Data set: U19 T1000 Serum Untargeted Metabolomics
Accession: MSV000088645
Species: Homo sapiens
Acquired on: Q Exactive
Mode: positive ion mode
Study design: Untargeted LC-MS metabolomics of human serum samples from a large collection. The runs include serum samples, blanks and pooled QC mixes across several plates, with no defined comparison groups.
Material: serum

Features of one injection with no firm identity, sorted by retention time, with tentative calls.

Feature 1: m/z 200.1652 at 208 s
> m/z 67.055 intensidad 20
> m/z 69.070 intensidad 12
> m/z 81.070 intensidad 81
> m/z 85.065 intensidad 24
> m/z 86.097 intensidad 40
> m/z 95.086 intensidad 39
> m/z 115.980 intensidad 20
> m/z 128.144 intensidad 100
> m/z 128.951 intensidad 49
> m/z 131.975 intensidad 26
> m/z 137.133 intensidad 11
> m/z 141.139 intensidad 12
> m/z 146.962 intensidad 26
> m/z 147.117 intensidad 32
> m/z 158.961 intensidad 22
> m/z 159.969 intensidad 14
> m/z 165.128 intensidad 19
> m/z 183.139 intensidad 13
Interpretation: Composition C11H22NO2+; not identified further. A better scan would help confirm this.
Fragment ions: m/z 67.055 C5H7+ (loss of C6H15NO2) | m/z 69.070 C5H9+ (loss of C6H13NO2) | m/z 81.070 C6H9+ (loss of C5H13NO2) | m/z 85.065 C5H9O+ (loss of C6H13NO) | m/z 95.086 C7H11+ (loss of C4H11NO2) | m/z 137.133 C10H17+ (loss of CH5NO2) | m/z 147.117 C11H15+ (loss of 2 H2O + NH3) | m/z 165.128 C11H17O+ (loss of H2O + NH3) | m/z 183.139 C11H19O2+ (loss of NH3)

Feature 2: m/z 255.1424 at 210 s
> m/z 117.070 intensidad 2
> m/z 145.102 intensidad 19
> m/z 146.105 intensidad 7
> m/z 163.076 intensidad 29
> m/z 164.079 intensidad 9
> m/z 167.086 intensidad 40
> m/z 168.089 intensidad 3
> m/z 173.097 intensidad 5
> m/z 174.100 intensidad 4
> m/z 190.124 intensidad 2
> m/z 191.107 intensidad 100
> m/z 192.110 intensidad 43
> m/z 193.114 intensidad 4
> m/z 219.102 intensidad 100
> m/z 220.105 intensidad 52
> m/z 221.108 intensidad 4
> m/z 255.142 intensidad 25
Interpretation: Ion C13H20NO4+, likely [M+NH4]+ of C13H16O4; structure open. What was isolated is the M+1 isotope of that ion.

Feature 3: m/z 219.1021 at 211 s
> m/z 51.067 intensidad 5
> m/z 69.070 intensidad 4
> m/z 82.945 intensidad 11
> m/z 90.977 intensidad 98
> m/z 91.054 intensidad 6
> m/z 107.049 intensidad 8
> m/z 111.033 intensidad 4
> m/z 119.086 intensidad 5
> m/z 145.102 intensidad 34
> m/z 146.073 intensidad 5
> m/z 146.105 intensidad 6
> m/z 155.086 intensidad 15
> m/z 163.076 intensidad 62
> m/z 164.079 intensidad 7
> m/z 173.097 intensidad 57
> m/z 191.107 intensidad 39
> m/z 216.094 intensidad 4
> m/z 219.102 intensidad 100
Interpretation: Composition C13H15O3+; not identified further. Likely class: Phenylpropanoic acids.
Fragment ions: m/z 69.070 C5H9+ (loss of C8H6O3) | m/z 91.054 C7H7+ (loss of C6H8O3) | m/z 107.049 C7H7O+ (loss of C6H8O2) | m/z 119.086 C9H11+ (loss of C4H4O3) | m/z 145.102 C11H13+ (loss of C2H2O3) | m/z 155.086 C12H11+ (loss of CH2O2 + H2O) | m/z 163.076 C10H11O2+ (loss of C3H4O) | m/z 173.097 C12H13O+ (loss of CH2O2) | m/z 191.107 C12H15O2+ (loss of CO) | m/z 219.102 precursor
Chance of each structure for C13H16O4 [M+H-H2O]+: Ibuprofen carboxy acid, CC(Cc1ccc(C(C)C(=O)O)cc1)C(=O)O, p=30% | not listed, p=70%

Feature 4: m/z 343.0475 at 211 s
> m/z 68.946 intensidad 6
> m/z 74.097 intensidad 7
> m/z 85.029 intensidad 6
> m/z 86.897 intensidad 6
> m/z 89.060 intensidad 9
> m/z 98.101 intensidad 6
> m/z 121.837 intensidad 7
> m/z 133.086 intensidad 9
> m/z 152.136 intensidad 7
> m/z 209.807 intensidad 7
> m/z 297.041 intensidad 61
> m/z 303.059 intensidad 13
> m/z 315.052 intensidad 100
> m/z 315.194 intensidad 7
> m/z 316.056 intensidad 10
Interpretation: Mass differences fit CO to 315.052, CH2O2 to 297.041. By mass alone: 133.086 C6H13O3+, 89.060 C4H9O2+, 85.029 C4H5O2+, 74.097 C4H12N+. No formula scored well. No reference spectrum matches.

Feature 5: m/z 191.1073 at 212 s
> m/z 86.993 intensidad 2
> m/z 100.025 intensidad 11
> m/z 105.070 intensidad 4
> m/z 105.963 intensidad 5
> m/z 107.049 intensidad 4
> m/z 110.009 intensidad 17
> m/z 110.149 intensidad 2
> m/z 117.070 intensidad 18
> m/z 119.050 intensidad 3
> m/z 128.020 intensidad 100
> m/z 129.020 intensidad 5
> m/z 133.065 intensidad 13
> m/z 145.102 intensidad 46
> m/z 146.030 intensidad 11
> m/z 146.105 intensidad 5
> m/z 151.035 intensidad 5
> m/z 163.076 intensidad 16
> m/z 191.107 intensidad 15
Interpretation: Composition C12H15O2+; not identified further. Much of the strong signal is not assigned to this ion.

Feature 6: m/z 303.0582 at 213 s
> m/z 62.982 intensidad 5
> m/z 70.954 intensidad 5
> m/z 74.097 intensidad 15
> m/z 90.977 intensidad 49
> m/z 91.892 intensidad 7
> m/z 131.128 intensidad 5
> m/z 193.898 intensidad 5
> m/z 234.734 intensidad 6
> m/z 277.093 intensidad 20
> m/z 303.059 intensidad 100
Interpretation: Likely inorganic or metal-containing ion.

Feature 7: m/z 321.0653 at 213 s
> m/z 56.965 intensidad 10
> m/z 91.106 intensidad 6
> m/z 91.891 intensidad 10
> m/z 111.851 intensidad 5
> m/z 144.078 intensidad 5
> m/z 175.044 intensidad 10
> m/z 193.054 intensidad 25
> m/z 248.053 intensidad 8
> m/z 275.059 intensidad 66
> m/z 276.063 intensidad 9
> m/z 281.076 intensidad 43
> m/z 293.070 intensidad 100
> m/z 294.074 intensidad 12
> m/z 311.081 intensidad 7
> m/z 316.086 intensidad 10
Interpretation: Likely calcium adduct ion: CaC14H17O6+.

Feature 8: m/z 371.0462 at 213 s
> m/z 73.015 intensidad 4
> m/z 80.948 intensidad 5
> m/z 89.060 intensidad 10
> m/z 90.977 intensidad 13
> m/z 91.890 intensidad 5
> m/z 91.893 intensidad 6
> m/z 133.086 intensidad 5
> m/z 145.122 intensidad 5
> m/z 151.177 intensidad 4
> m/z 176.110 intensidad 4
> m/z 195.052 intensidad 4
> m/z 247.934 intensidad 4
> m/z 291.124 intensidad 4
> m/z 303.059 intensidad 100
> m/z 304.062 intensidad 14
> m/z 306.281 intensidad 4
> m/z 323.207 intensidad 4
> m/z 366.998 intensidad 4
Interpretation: By mass alone: 145.122 C8H17O2+, 89.060 C4H9O2+. No formula scored well. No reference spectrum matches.

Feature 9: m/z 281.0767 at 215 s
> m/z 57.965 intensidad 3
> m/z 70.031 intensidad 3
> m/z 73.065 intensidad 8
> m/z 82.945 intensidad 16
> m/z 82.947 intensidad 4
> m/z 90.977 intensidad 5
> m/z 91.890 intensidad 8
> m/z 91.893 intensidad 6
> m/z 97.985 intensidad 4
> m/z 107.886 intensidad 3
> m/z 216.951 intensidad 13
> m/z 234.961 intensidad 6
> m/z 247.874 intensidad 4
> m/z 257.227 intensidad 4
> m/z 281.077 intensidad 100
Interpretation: Likely inorganic or metal-containing ion.

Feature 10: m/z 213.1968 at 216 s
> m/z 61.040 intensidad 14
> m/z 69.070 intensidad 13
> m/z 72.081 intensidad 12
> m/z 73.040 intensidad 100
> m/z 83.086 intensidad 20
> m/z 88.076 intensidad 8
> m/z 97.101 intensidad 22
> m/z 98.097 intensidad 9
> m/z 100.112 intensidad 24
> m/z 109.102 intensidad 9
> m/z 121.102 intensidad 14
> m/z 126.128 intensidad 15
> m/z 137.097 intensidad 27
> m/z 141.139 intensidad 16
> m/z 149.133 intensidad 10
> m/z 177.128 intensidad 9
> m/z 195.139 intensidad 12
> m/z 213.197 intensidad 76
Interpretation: Ion C12H25N2O+, likely [M+H]+ of C12H24N2O; structure open.
Fragment ions: m/z 69.070 C5H9+ (loss of C7H16N2O) | m/z 72.081 C4H10N+ (loss of C8H15NO) | m/z 73.040 C2H5N2O+ (loss of C10H20) | m/z 83.086 C6H11+ (loss of C6H14N2O) | m/z 88.076 C4H10NO+ (loss of C8H15N) | m/z 97.101 C7H13+ (loss of C5H12N2O) | m/z 98.097 C6H12N+ (loss of C6H13NO) | m/z 100.112 C6H14N+ (loss of C6H11NO) | m/z 109.102 C8H13+ (loss of C4H12N2O) | m/z 121.102 C9H13+ (loss of C3H12N2O) | m/z 126.128 C8H16N+ (loss of C4H9NO) | m/z 141.139 C8H17N2+ (loss of C4H8O) | m/z 149.133 C11H17+ (loss of CH8N2O) | m/z 213.197 precursor

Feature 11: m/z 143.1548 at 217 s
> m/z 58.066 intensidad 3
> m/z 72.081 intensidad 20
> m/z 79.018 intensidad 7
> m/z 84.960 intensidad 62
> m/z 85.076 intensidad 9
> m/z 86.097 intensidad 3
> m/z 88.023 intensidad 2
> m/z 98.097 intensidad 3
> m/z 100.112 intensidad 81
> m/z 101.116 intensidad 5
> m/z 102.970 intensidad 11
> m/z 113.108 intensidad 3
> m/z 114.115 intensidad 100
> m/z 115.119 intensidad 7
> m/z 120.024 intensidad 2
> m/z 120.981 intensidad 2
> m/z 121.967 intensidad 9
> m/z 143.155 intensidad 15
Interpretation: Ion C8H19N2+, likely [M+H]+ of C8H18N2; structure open.
Fragment ions: m/z 72.081 C4H10N+ (loss of C4H9N) | m/z 85.076 C4H9N2+ (loss of C4H10) | m/z 100.112 C6H14N+ (loss of C2H5N) | m/z 143.155 precursor

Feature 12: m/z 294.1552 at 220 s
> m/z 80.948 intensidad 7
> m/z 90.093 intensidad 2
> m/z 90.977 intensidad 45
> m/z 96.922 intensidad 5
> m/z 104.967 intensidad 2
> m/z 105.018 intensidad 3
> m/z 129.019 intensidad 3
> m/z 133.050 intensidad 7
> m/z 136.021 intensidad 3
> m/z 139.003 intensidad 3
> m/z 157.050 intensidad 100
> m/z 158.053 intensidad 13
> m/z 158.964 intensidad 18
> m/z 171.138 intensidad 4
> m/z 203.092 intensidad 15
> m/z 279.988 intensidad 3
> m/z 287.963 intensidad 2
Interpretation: Likely Triethyl citrate, CCOC(=O)CC(O)(CC(=O)OCC)C(=O)OCC (C12H20O7, [M+NH4]+). Likely class: Carboxylic acids and derivatives.
Fragment ions: m/z 133.050 C5H9O4+ (loss of C7H15NO3) | m/z 157.050 C7H9O4+ (loss of C5H15NO3) | m/z 171.138 C10H19O2+ (loss of C2H5NO5) | m/z 203.092 C9H15O5+ (loss of C3H9NO2)
Chance of each structure for C12H20O7 [M+NH4]+: Triethyl citrate, CCOC(=O)CC(O)(CC(=O)OCC)C(=O)OCC, p=89% | not listed, p=11%

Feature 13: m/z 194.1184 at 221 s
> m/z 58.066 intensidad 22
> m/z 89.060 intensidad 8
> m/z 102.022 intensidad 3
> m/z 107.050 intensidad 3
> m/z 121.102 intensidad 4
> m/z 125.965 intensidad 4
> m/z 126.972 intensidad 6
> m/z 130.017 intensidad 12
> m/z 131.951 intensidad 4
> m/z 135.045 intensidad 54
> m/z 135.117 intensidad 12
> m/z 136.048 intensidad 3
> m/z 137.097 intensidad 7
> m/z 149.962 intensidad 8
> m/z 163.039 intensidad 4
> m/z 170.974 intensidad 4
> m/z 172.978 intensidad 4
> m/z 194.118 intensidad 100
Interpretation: Best ion formula, uncertain: C11H16NO2+.
Fragment ions: m/z 58.066 C3H8N+ (loss of C8H8O2) | m/z 107.050 C7H7O+ (loss of C4H9NO) | m/z 121.102 C9H13+ (loss of C2H3NO2) | m/z 135.045 C8H7O2+ (loss of C3H9N) | m/z 135.117 C10H15+ (loss of CHNO2) | m/z 137.097 C9H13O+ (loss of C2H3NO) | m/z 194.118 precursor
Chance of each structure: (3-carboxyphenyl)methyl-trimethylazanium, C[N+](C)(C)Cc1cccc(C(=O)O)c1 as [M]+, p=34% | (4-carboxyphenyl)methyl-trimethylazanium, C[N+](C)(C)Cc1ccc(C(=O)O)cc1 as [M]+, p=12% | 1,3-Benzodioxolylbutanamine, CCC(N)Cc1ccc2c(c1)OCO2 as [M+H]+, p=5% | not listed, p=49%

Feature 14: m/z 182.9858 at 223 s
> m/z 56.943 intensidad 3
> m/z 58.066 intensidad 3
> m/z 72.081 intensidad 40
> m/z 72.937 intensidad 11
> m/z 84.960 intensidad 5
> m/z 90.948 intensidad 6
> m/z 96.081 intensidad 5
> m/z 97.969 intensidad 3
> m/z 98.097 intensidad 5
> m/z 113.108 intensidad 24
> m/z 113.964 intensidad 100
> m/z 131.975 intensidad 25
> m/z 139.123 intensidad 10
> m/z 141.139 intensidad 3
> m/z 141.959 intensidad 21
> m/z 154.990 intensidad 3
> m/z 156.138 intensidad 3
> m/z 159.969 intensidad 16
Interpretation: Likely inorganic or metal-containing ion.

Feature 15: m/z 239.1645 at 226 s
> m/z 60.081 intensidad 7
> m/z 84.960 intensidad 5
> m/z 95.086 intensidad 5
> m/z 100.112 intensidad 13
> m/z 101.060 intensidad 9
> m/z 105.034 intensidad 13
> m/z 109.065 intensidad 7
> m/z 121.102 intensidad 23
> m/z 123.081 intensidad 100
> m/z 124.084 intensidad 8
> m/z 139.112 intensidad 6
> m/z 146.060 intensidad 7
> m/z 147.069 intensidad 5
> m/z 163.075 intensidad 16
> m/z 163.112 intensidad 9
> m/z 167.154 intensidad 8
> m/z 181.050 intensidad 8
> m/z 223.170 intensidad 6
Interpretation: Ion C14H23O3+, likely [M+H]+ of C14H22O3; structure open. A better scan would help confirm this.
Fragment ions: m/z 95.086 C7H11+ (loss of C7H12O3) | m/z 101.060 C5H9O2+ (loss of C9H14O) | m/z 105.034 C7H5O+ (loss of C7H18O2) | m/z 109.065 C7H9O+ (loss of C7H14O2) | m/z 121.102 C9H13+ (loss of C5H10O3) | m/z 123.081 C8H11O+ (loss of C6H12O2) | m/z 139.112 C9H15O+ (loss of C5H8O2) | m/z 163.112 C11H15O+ (loss of C3H8O2)
